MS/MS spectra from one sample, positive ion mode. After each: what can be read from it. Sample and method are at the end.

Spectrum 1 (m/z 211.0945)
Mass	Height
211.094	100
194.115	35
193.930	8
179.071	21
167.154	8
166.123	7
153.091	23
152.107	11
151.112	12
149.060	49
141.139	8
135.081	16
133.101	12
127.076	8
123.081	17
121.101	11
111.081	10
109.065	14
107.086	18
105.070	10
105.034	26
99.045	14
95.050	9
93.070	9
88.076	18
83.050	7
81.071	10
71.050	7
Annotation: Ion formula probably C9H16NaO4+. A better scan would help confirm this. (p = 0.87). Retention time: 182 s.
Peaks:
  71.050 C4H7O+
  81.071 C6H9+
  83.050 C5H7O+
  93.070 C7H9+
  95.050 C6H7O+
  99.045 C5H7O2+
  105.034 C7H5O+
  105.070 C8H9+
  107.086 C8H11+
  109.065 C7H9O+
  111.081 C7H11O+
  123.081 C8H11O+ loss of CH5NaO3
  127.076 C7H11O2+ loss of C2H5NaO2
  135.081 C9H11O+ loss of H5NaO3
  153.091 C9H13O2+ loss of H3NaO2
  211.094 precursor
Possible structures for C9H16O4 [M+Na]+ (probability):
  Azelaic acid, O=C(O)CCCCCCCC(=O)O (0.07)
  1,5-dimethyl-8-oxabicyclo[3.2.1]octane-3,6,7-triol, CC12CC(O)CC(C)(O1)C(O)C2O (0.04)
  none of these (0.89)

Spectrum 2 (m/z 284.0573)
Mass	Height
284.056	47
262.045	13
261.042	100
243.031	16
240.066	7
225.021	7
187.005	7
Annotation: Ion formula probably C10H15NNaO5S+. Another ion of the same compound would help confirm this. Some main peaks are unassigned, so the spectrum may be mixed. Retention time: 183 s.

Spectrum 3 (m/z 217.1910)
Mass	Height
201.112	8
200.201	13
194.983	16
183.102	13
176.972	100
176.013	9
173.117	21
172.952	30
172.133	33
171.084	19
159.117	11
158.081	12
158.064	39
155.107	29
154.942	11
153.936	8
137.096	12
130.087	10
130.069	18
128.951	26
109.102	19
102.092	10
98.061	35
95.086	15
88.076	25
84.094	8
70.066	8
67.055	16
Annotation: Ion formula probably C11H25N2O2+. Another ion of the same compound would help confirm this. Some main peaks are unassigned, so the spectrum may be mixed. Retention time: 183 s.

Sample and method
Source: Homo sapiens
Acquired on: Q Exactive
Study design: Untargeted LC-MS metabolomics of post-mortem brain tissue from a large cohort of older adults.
Material: brain tissue
Project: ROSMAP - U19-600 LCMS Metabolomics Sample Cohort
Tags: brain
